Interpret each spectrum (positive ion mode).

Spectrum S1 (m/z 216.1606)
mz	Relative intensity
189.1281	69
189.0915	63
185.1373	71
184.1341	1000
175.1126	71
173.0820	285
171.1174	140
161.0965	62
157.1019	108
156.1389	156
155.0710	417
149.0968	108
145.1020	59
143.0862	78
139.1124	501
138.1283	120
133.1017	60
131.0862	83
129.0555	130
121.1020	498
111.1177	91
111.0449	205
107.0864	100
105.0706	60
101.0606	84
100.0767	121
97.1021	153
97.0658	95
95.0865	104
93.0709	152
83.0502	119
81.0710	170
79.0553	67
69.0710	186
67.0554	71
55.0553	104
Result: Likely formula C11H21NO3 ([M+H]+, ion C11H22NO3+). Elutes at 7.0 min.
Peak assignments: 55.0553 C4H7+; 67.0554 C5H7+; 69.0710 C5H9+; 79.0553 C6H7+; 81.0710 C6H9+; 83.0502 C5H7O+; 93.0709 C7H9+; 95.0865 C7H11+; 97.0658 C6H9O+; 97.1021 C7H13+; 100.0767 C5H10NO+; 101.0606 C5H9O2+; 105.0706 C8H9+; 107.0864 C8H11+; 111.0449 C6H7O2+; 111.1177 C8H15+; 129.0555 C6H9O3+ (loss of C5H13N); 131.0862 C10H11+ (loss of CH11NO3); 138.1283 C9H16N+ (loss of C2H6O3); 139.1124 C9H15O+ (loss of C2H7NO2); 145.1020 C11H13+ (loss of H9NO3); 149.0968 C10H13O+ (loss of CH9NO2); 156.1389 C9H18NO+ (loss of C2H4O2); 184.1341 C10H18NO2+ (loss of CH4O)

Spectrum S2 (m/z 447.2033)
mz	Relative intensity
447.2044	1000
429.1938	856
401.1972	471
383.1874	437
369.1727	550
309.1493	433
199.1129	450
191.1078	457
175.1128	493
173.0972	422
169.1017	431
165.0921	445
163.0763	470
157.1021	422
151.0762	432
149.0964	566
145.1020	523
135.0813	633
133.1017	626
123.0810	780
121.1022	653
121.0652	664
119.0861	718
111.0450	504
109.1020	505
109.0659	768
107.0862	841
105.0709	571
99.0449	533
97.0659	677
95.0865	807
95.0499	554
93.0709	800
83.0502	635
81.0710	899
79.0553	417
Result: Likely formula C24H30O8 ([M+H]+, ion C24H31O8+). Elutes at 7.1 min.
Peak assignments: 79.0553 C6H7+; 81.0710 C6H9+; 83.0502 C5H7O+; 93.0709 C7H9+; 95.0499 C6H7O+; 95.0865 C7H11+; 97.0659 C6H9O+; 99.0449 C5H7O2+; 105.0709 C8H9+; 107.0862 C8H11+; 109.0659 C7H9O+; 109.1020 C8H13+; 111.0450 C6H7O2+; 119.0861 C9H11+; 121.0652 C8H9O+; 145.1020 C11H13+; 149.0964 C10H13O+; 151.0762 C9H11O2+; 157.1021 C12H13+; 163.0763 C10H11O2+; 165.0921 C10H13O2+; 169.1017 C13H13+; 173.0972 C12H13O+; 175.1128 C12H15O+; 191.1078 C12H15O2+; 199.1129 C14H15O+; 309.1493 C20H21O3+; 369.1727 C22H25O5+ (loss of C2H6O3); 383.1874 C23H27O5+ (loss of CH2O2 + H2O); 401.1972 C23H29O6+ (loss of CH2O2); 429.1938 C24H29O7+ (loss of H2O); 447.2044 precursor

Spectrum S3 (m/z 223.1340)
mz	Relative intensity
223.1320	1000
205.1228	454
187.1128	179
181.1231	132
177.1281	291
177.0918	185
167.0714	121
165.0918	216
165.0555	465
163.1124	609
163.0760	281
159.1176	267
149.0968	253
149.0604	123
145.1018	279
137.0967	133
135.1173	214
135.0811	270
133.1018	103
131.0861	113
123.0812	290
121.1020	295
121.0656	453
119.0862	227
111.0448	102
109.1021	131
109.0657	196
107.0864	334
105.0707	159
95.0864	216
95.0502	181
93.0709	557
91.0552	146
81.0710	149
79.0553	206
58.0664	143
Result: Losses from the precursor: H2O to 205.1228, CH2O2 to 177.1281, C2H4O2 to 163.1124, CH2O2 + H2O to 159.1176. Fragments with one fitting formula: 159.1176 C12H15+, 145.1018 C11H13+, 135.1173 C10H15+, 131.0861 C10H11+, 119.0862 C9H11+, 109.1021 C8H13+, 109.0657 C7H9O+, 107.0864 C8H11+, 105.0707 C8H9+, 95.0864 C7H11+, 95.0502 C6H7O+, 93.0709 C7H9+, 91.0552 C7H7+, 81.0710 C6H9+, 79.0553 C6H7+, 58.0664 C3H8N+. Possible markers: 91.0552 (benzyl or tropylium). No formula scored well. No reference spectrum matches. Elutes at 7.0 min.

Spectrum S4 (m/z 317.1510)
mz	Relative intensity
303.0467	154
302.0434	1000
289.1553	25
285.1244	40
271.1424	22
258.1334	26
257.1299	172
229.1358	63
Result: The ion is C17H21N2O4+. This scan alone may not settle the call. Elutes at 7.4 min.

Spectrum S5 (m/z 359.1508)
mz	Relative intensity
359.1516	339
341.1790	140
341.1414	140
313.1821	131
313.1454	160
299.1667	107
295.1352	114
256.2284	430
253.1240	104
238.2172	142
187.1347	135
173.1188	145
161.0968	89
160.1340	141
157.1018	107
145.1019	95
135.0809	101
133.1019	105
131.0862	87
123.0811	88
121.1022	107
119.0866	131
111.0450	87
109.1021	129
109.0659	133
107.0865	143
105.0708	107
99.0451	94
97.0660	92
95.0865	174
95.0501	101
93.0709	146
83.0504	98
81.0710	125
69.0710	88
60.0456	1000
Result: Likely formula C20H22O6 ([M+H]+, ion C20H23O6+). Elutes at 6.9 min.
Peak assignments: 69.0710 C5H9+; 81.0710 C6H9+; 83.0504 C5H7O+; 93.0709 C7H9+; 95.0501 C6H7O+; 95.0865 C7H11+; 97.0660 C6H9O+; 99.0451 C5H7O2+; 105.0708 C8H9+; 107.0865 C8H11+; 109.0659 C7H9O+; 109.1021 C8H13+; 111.0450 C6H7O2+; 119.0866 C9H11+; 131.0862 C10H11+; 145.1019 C11H13+; 157.1018 C12H13+; 161.0968 C11H13O+; 173.1188 C9H17O3+; 253.1240 C17H17O2+; 295.1352 C19H19O3+ (loss of CH2O2 + H2O); 313.1454 C19H21O4+ (loss of CH2O2); 341.1414 C20H21O5+ (loss of H2O); 359.1516 precursor

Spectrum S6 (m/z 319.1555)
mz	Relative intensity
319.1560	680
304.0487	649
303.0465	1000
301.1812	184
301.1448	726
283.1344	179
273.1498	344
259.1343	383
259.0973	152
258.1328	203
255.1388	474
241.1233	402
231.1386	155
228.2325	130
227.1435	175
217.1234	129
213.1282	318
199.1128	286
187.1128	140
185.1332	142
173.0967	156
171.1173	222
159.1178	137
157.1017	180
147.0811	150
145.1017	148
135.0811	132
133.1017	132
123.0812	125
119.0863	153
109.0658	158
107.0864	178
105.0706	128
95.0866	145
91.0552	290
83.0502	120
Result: Likely formula C18H22O5 ([M+H]+, ion C18H23O5+). Elutes at 7.3 min.
Peak assignments: 83.0502 C5H7O+; 91.0552 C7H7+; 95.0866 C7H11+; 105.0706 C8H9+; 107.0864 C8H11+; 109.0658 C7H9O+; 119.0863 C9H11+; 145.1017 C11H13+; 147.0811 C10H11O+; 157.1017 C12H13+; 159.1178 C12H15+; 171.1173 C13H15+; 173.0967 C12H13O+; 185.1332 C14H17+; 187.1128 C13H15O+; 199.1128 C14H15O+; 213.1282 C15H17O+; 217.1234 C14H17O2+; 227.1435 C16H19O+ (loss of C2H4O4); 231.1386 C15H19O2+ (loss of C3H4O3); 241.1233 C16H17O2+ (loss of C2H6O3); 255.1388 C17H19O2+ (loss of CH2O2 + H2O); 259.0973 C15H15O4+ (loss of C3H8O); 259.1343 C16H19O3+ (loss of C2H4O2); 273.1498 C17H21O3+ (loss of CH2O2); 283.1344 C18H19O3+ (loss of 2 H2O); 301.1448 C18H21O4+ (loss of H2O); 319.1560 precursor

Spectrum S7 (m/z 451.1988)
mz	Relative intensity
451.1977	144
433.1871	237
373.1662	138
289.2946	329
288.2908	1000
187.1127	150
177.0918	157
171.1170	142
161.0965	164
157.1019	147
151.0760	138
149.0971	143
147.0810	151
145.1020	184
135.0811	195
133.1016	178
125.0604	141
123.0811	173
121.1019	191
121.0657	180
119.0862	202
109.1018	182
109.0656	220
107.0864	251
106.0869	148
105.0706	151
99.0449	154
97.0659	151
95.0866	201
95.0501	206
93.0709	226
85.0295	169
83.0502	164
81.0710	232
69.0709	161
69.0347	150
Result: Likely formula C23H30O9 ([M+H]+, ion C23H31O9+). Elutes at 7.1 min.
Peak assignments: 69.0347 C4H5O+; 69.0709 C5H9+; 81.0710 C6H9+; 83.0502 C5H7O+; 85.0295 C4H5O2+; 93.0709 C7H9+; 95.0501 C6H7O+; 95.0866 C7H11+; 97.0659 C6H9O+; 99.0449 C5H7O2+; 105.0706 C8H9+; 107.0864 C8H11+; 109.0656 C7H9O+; 109.1018 C8H13+; 119.0862 C9H11+; 121.0657 C8H9O+; 125.0604 C7H9O2+; 145.1020 C11H13+; 147.0810 C10H11O+; 149.0971 C10H13O+; 151.0760 C9H11O2+; 157.1019 C12H13+; 161.0965 C11H13O+; 171.1170 C13H15+; 177.0918 C11H13O2+; 187.1127 C13H15O+; 373.1662 C21H25O6+ (loss of C2H6O3); 433.1871 C23H29O8+ (loss of H2O); 451.1977 precursor

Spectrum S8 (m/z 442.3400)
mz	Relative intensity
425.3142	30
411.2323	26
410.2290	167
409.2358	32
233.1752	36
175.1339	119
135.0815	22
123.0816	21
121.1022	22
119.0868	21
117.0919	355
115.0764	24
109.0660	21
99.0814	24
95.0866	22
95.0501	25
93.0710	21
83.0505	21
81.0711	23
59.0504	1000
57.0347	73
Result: Tentatively PPG (7), CC(O)COC(C)COC(C)COC(C)COC(C)COC(C)COC(C)CO (C21H44O8, [M+NH4]+). Class: Organooxygen compounds. Elutes at 7.0 min.
Peak assignments: 57.0347 C3H5O+; 59.0504 C3H7O+; 117.0919 C6H13O2+; 175.1339 C9H19O3+
Candidates for C21H44O8 [M+NH4]+, with the chance of each: 0.69 PPG (7), CC(O)COC(C)COC(C)COC(C)COC(C)COC(C)COC(C)CO; 0.05 CC(O)COCC(C)OCC(C)OCC(C)OCC(C)OCC(C)OCC(C)O; 0.26 other

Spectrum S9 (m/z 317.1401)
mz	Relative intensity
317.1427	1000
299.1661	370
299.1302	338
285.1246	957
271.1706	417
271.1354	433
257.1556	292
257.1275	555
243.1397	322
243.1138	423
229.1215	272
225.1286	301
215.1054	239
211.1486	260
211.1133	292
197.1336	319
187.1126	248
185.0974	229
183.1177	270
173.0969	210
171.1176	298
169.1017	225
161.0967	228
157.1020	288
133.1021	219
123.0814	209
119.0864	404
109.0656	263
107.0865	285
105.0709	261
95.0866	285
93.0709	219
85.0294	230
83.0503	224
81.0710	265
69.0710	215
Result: Losses from the precursor: H2O to 299.1302, CH2O2 to 271.1354, C2H2O3 to 243.1397, C5H8O4 to 185.0974. Fragments with one fitting formula: 171.1176 C13H15+, 169.1017 C13H13+, 157.1020 C12H13+, 119.0864 C9H11+, 109.0656 C7H9O+, 107.0865 C8H11+, 105.0709 C8H9+, 95.0866 C7H11+, 93.0709 C7H9+, 85.0294 C4H5O2+, 83.0503 C5H7O+, 81.0710 C6H9+, 69.0710 C5H9+. No formula scored well. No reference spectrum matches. Elutes at 6.9 min.

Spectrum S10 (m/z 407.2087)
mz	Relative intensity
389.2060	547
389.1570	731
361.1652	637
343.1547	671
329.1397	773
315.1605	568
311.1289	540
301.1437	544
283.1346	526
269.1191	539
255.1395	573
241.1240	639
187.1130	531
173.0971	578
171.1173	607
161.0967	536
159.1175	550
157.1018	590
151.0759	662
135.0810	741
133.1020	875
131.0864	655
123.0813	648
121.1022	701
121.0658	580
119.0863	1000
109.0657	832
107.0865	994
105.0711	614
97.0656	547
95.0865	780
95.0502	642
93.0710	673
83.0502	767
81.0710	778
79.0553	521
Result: Likely formula C22H30O7 ([M+H]+, ion C22H31O7+). Elutes at 7.2 min.
Peak assignments: 79.0553 C6H7+; 81.0710 C6H9+; 83.0502 C5H7O+; 93.0710 C7H9+; 95.0502 C6H7O+; 95.0865 C7H11+; 97.0656 C6H9O+; 105.0711 C8H9+; 107.0865 C8H11+; 109.0657 C7H9O+; 119.0863 C9H11+; 121.0658 C8H9O+; 131.0864 C10H11+; 151.0759 C9H11O2+; 157.1018 C12H13+; 159.1175 C12H15+; 161.0967 C11H13O+; 171.1173 C13H15+; 173.0971 C12H13O+; 187.1130 C13H15O+; 241.1240 C16H17O2+; 255.1395 C17H19O2+; 301.1437 C18H21O4+; 311.1289 C19H19O4+ (loss of C3H12O3); 315.1605 C19H23O4+ (loss of C3H8O3); 329.1397 C19H21O5+ (loss of C3H10O2); 343.1547 C20H23O5+ (loss of C2H8O2); 361.1652 C20H25O6+ (loss of C2H6O)

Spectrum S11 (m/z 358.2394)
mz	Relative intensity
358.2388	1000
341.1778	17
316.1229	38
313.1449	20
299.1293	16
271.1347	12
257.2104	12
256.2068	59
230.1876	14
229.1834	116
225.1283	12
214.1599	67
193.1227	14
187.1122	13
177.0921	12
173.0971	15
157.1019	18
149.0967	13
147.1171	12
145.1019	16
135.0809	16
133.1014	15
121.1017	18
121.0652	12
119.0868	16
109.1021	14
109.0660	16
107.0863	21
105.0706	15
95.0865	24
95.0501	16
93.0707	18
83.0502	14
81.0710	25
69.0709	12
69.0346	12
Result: Likely formula C22H31NO3 ([M+H]+, ion C22H32NO3+). Elutes at 7.0 min.
Peak assignments: 69.0346 C4H5O+; 69.0709 C5H9+; 81.0710 C6H9+; 83.0502 C5H7O+; 93.0707 C7H9+; 95.0501 C6H7O+; 95.0865 C7H11+; 105.0706 C8H9+; 107.0863 C8H11+; 109.0660 C7H9O+; 109.1021 C8H13+; 119.0868 C9H11+; 121.0652 C8H9O+; 145.1019 C11H13+; 147.1171 C11H15+; 149.0967 C10H13O+; 157.1019 C12H13+; 173.0971 C12H13O+; 177.0921 C11H13O2+; 187.1122 C13H15O+; 193.1227 C12H17O2+; 214.1599 C15H20N+; 225.1283 C16H17O+; 229.1834 C16H23N+•; 256.2068 C18H26N+; 271.1347 C17H19O3+ (loss of C5H13N); 358.2388 precursor

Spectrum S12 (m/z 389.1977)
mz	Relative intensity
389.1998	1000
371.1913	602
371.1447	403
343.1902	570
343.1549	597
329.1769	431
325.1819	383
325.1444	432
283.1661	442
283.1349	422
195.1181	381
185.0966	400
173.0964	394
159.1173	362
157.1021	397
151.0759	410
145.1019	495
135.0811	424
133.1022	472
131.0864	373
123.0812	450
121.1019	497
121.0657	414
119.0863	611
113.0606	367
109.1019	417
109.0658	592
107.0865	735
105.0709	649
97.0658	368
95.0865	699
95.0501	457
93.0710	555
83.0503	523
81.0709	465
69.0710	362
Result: Likely formula C22H28O6 ([M+H]+, ion C22H29O6+). Elutes at 7.1 min.
Peak assignments: 69.0710 C5H9+; 81.0709 C6H9+; 83.0503 C5H7O+; 93.0710 C7H9+; 95.0501 C6H7O+; 95.0865 C7H11+; 97.0658 C6H9O+; 105.0709 C8H9+; 107.0865 C8H11+; 109.0658 C7H9O+; 109.1019 C8H13+; 113.0606 C6H9O2+; 119.0863 C9H11+; 121.0657 C8H9O+; 131.0864 C10H11+; 145.1019 C11H13+; 151.0759 C9H11O2+; 157.1021 C12H13+; 159.1173 C12H15+; 173.0964 C12H13O+; 185.0966 C13H13O+; 195.1181 C15H15+; 283.1349 C18H19O3+; 325.1444 C20H21O4+ (loss of C2H8O2); 325.1819 C21H25O3+ (loss of CH2O2 + H2O); 329.1769 C20H25O4+ (loss of C2H4O2); 343.1549 C20H23O5+ (loss of C2H6O); 389.1998 precursor

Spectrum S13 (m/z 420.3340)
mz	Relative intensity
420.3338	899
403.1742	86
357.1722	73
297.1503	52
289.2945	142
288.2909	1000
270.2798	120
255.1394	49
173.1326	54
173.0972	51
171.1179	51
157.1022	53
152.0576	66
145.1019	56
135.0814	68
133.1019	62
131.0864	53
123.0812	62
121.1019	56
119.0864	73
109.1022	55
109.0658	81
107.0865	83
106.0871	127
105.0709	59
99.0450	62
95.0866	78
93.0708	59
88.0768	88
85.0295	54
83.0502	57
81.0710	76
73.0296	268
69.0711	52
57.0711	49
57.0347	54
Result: Tentative composition C22H46NO6+. This scan alone may not settle the call. Elutes at 7.4 min.
Peak assignments: 57.0347 C3H5O+; 57.0711 C4H9+; 69.0711 C5H9+; 73.0296 C3H5O2+; 81.0710 C6H9+; 83.0502 C5H7O+; 85.0295 C4H5O2+; 88.0768 C4H10NO+; 93.0708 C7H9+; 95.0866 C7H11+; 99.0450 C5H7O2+; 105.0709 C8H9+; 106.0871 C4H12NO2+; 107.0865 C8H11+; 109.0658 C7H9O+; 109.1022 C8H13+; 119.0864 C9H11+; 131.0864 C10H11+; 145.1019 C11H13+; 157.1022 C12H13+; 171.1179 C13H15+; 173.0972 C12H13O+; 173.1326 C13H17+; 270.2798 C17H36NO+; 288.2909 C17H38NO2+; 420.3338 precursor

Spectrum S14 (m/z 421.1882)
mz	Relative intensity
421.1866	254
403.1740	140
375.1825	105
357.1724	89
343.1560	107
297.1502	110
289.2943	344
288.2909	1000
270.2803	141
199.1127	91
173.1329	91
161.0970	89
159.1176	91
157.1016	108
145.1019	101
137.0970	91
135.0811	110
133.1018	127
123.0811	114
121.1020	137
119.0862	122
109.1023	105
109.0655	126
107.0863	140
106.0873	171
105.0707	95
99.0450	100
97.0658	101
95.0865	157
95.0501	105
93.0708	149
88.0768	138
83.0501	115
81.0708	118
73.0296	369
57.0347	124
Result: Tentative composition C22H29O8+. Elutes at 7.4 min.
Peak assignments: 57.0347 C3H5O+; 73.0296 C3H5O2+; 81.0708 C6H9+; 83.0501 C5H7O+; 93.0708 C7H9+; 95.0501 C6H7O+; 95.0865 C7H11+; 97.0658 C6H9O+; 99.0450 C5H7O2+; 105.0707 C8H9+; 107.0863 C8H11+; 109.0655 C7H9O+; 109.1023 C8H13+; 119.0862 C9H11+; 137.0970 C9H13O+; 145.1019 C11H13+; 157.1016 C12H13+; 159.1176 C12H15+; 161.0970 C11H13O+; 173.1329 C13H17+; 199.1127 C14H15O+; 297.1502 C19H21O3+; 343.1560 C20H23O5+ (loss of C2H6O3); 357.1724 C21H25O5+ (loss of CH2O2 + H2O); 375.1825 C21H27O6+ (loss of CH2O2); 421.1866 precursor

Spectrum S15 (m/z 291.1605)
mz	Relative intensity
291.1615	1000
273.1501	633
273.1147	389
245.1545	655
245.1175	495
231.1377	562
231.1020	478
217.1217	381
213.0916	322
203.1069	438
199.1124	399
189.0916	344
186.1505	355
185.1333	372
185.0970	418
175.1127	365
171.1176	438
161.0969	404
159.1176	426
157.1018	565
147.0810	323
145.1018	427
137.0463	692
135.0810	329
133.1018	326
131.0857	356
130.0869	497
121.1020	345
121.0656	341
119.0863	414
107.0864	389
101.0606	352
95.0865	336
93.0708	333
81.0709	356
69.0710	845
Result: Likely formula C17H22O4 ([M+H]+, ion C17H23O4+). Elutes at 6.9 min.
Peak assignments: 69.0710 C5H9+; 81.0709 C6H9+; 93.0708 C7H9+; 95.0865 C7H11+; 101.0606 C5H9O2+; 107.0864 C8H11+; 119.0863 C9H11+; 121.0656 C8H9O+; 131.0857 C10H11+; 145.1018 C11H13+; 147.0810 C10H11O+; 157.1018 C12H13+; 159.1176 C12H15+; 161.0969 C11H13O+; 171.1176 C13H15+; 175.1127 C12H15O+; 185.0970 C13H13O+; 185.1333 C14H17+; 189.0916 C12H13O2+; 199.1124 C14H15O+ (loss of C3H8O3); 203.1069 C13H15O2+ (loss of C4H8O2); 213.0916 C14H13O2+ (loss of C3H10O2); 231.1020 C14H15O3+ (loss of C3H8O); 245.1175 C15H17O3+ (loss of C2H6O); 245.1545 C16H21O2+ (loss of CH2O2); 273.1501 C17H21O3+ (loss of H2O); 291.1615 precursor

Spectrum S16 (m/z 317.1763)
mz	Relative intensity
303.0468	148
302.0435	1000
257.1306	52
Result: Tentative composition C19H25O4+. This scan alone may not settle the call. Elutes at 7.3 min.

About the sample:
Source given for the study: environmental samples
Study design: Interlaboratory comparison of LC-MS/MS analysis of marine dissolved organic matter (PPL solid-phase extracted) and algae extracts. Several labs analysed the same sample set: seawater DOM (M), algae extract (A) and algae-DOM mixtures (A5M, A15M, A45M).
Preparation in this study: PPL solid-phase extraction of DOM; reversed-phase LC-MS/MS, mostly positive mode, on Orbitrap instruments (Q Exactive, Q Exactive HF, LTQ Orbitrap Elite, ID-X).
Material: algae extract 45% in marine DOM
Method: laboratory 12
Extract: PPL solid-phase extraction
Project: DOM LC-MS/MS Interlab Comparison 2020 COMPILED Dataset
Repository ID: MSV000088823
